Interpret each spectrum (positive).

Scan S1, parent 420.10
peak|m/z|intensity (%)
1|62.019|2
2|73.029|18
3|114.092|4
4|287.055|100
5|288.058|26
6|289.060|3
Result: Best ion formula, uncertain: C20H19O10+. The selected precursor is its M+1 isotope peak. Estimated probability 0.73. Elutes at 136 s.

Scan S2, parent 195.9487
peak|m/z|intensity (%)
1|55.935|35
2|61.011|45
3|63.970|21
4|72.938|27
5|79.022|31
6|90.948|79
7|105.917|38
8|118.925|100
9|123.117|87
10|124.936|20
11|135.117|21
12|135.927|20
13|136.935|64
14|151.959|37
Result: Probably not a sample metabolite as such: iron adduct ion, FeC4H4N4S+. Estimated probability 0.97. Elutes at 123 s.

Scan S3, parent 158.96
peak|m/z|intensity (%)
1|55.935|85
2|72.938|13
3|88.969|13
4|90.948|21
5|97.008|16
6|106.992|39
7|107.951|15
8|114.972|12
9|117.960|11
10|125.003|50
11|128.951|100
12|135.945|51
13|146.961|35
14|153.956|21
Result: Likely inorganic or metal-containing ion. Estimated probability 0.80. Elutes at 141 s.

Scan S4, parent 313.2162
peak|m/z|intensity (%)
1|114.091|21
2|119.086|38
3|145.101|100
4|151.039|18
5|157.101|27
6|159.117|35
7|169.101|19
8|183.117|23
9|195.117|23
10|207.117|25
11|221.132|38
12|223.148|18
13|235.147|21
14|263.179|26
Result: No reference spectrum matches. Formula: undetermined. Fragments with one fitting formula: 169.101 C13H13+, 157.101 C12H13+, 119.086 C9H11+. Elutes at 141 s.

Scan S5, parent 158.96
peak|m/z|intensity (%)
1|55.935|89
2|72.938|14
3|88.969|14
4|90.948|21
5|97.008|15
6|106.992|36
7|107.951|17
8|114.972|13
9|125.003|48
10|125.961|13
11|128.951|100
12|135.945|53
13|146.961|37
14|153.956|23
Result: Likely inorganic or metal-containing ion. Estimated probability 0.80. Elutes at 120 s.

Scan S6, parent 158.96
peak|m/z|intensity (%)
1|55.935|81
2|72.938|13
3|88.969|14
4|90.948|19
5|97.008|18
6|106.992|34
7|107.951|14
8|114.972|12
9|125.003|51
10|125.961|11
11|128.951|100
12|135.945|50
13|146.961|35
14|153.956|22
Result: Likely inorganic or metal-containing ion. Estimated probability 0.80. Elutes at 129 s.

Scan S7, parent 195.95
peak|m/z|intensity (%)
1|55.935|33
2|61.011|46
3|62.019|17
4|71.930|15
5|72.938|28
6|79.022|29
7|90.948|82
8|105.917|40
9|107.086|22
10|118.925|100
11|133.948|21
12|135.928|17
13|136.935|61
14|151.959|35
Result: Likely inorganic or metal-containing ion. Estimated probability 0.80. Elutes at 112 s.

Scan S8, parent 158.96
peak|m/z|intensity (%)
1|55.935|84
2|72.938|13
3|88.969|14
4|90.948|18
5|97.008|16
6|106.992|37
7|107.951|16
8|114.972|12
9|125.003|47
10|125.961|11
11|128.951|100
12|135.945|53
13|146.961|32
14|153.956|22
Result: Likely inorganic or metal-containing ion. Estimated probability 0.80. Elutes at 137 s.

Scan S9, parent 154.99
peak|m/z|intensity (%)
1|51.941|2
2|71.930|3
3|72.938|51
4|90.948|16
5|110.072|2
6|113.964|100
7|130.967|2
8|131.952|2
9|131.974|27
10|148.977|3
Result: Likely inorganic or metal-containing ion. Estimated probability 0.80. Elutes at 132 s.

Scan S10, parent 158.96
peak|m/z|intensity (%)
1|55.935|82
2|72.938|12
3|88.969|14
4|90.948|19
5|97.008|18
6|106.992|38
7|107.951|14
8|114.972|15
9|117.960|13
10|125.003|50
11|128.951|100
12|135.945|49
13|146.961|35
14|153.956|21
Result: Likely inorganic or metal-containing ion. Estimated probability 0.80. Elutes at 146 s.

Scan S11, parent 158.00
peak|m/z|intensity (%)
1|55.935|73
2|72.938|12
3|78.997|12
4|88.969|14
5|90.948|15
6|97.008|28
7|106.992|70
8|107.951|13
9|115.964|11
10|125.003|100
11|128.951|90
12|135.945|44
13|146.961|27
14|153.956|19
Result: Likely inorganic or metal-containing ion. Estimated probability 0.80. Elutes at 114 s.

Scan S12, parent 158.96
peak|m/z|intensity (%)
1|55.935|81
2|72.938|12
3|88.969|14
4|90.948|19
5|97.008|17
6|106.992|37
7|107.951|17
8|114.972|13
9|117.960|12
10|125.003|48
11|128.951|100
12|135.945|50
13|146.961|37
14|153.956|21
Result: Likely inorganic or metal-containing ion. Estimated probability 0.80. Elutes at 132 s.

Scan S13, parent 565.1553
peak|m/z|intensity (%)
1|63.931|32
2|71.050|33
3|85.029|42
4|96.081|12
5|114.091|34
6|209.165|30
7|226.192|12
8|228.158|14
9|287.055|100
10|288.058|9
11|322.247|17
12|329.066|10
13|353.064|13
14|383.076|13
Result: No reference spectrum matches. Formula: undetermined. Fragments with one fitting formula: 114.091 C6H12NO+, 96.081 C6H10N+, 85.029 C4H5O2+, 71.050 C4H7O+. Elutes at 133 s.

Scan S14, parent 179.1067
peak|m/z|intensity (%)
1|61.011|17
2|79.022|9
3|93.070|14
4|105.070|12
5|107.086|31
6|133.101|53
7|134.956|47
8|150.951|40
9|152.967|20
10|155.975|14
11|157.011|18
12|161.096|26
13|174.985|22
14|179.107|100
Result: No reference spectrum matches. Formula: undetermined. Fragments with one fitting formula: 107.086 C8H11+, 105.070 C8H9+, 93.070 C7H9+. Elutes at 138 s.

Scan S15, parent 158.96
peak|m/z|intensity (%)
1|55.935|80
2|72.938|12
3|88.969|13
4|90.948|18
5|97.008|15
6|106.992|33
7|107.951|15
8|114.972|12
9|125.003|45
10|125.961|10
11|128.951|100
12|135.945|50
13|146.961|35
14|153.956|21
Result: Likely inorganic or metal-containing ion. Estimated probability 0.80. Elutes at 116 s.

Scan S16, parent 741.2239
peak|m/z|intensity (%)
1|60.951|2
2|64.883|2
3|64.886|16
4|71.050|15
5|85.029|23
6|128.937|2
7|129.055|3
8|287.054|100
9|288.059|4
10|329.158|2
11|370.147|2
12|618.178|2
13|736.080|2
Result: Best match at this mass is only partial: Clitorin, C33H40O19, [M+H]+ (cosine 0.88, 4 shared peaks). Formula: undetermined. Fragments with one fitting formula: 85.029 C4H5O2+, 71.050 C4H7O+. Elutes at 110 s.

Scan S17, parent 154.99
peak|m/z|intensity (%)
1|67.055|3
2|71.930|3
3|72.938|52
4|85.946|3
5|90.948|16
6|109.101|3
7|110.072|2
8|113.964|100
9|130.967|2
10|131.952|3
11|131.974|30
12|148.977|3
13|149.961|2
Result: Likely inorganic or metal-containing ion. Estimated probability 0.80. Elutes at 111 s.

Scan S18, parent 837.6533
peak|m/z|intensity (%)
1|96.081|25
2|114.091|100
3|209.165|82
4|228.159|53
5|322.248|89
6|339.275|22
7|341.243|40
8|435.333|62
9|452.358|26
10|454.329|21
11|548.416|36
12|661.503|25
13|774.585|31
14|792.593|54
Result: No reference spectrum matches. Formula: undetermined. Fragments with one fitting formula: 114.091 C6H12NO+, 96.081 C6H10N+. Elutes at 147 s.

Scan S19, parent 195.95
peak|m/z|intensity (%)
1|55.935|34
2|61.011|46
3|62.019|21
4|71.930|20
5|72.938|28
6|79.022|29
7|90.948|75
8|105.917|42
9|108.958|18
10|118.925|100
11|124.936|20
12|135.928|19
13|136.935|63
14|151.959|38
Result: Likely inorganic or metal-containing ion. Estimated probability 0.80. Elutes at 116 s.

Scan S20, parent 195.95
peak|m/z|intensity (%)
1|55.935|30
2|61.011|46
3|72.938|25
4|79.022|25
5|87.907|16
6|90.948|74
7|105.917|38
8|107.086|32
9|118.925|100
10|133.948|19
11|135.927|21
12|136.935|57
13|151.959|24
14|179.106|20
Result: Probably not a sample metabolite as such: iron adduct ion, FeC4H4N4S+. Estimated probability 0.97. Elutes at 132 s.

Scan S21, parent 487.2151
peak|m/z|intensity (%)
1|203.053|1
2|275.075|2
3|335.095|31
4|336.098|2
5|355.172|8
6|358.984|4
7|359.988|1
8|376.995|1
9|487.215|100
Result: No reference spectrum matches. Formula: undetermined. Elutes at 131 s.

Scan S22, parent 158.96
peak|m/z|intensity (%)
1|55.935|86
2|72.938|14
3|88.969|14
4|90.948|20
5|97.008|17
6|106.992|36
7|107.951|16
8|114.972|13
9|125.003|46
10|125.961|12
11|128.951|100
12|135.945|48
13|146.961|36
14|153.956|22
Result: Likely inorganic or metal-containing ion. Estimated probability 0.80. Elutes at 126 s.

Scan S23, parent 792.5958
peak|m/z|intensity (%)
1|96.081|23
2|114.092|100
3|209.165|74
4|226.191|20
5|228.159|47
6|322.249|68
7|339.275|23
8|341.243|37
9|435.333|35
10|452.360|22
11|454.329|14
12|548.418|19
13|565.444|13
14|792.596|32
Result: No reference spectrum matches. Formula: undetermined. Fragments with one fitting formula: 114.092 C6H12NO+, 96.081 C6H10N+. Elutes at 143 s.

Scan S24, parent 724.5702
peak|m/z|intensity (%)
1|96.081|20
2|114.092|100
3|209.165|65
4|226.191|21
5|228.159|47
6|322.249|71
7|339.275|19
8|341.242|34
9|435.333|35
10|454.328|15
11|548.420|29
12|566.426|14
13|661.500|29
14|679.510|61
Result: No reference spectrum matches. Formula: undetermined. Fragments with one fitting formula: 114.092 C6H12NO+, 96.081 C6H10N+. Elutes at 140 s.

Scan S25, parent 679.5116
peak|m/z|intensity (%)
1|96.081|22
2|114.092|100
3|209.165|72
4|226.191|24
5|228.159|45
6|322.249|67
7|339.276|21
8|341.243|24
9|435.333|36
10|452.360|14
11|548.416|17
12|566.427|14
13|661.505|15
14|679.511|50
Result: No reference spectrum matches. Formula: undetermined. Fragments with one fitting formula: 114.092 C6H12NO+, 96.081 C6H10N+. Elutes at 140 s.

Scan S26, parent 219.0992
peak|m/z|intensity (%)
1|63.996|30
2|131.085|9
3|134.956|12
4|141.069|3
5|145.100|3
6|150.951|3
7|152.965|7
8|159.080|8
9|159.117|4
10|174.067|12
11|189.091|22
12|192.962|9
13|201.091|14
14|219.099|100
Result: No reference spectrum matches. Formula: undetermined. Elutes at 135 s.

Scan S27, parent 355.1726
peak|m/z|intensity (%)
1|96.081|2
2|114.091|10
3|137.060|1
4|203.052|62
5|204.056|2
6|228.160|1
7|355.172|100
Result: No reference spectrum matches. Formula: undetermined. Fragments with one fitting formula: 114.091 C6H12NO+. Elutes at 113 s.

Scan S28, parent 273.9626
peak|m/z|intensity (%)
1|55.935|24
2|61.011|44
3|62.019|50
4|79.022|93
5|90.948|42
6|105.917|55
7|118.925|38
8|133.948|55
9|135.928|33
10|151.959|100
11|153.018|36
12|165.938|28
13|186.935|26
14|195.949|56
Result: Likely inorganic or metal-containing ion. Estimated probability 0.80. Elutes at 111 s.

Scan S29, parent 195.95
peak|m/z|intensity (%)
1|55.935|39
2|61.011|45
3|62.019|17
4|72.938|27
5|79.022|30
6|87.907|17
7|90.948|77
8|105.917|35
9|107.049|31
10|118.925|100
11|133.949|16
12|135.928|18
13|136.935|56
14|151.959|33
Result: Likely inorganic or metal-containing ion. Estimated probability 0.80. Elutes at 119 s.

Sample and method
Organism: Euphorbiaceae
Mass spectrometer: Q-Exactive Plus
Preparation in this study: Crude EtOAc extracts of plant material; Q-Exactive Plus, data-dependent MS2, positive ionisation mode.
Extract: ethyl acetate
Material: plant crude extract
Method: Q-Exactive Plus, ddMS2, positive mode
Setting: New Caledonia
Study: New Caledonian Euphorbiaceae part1
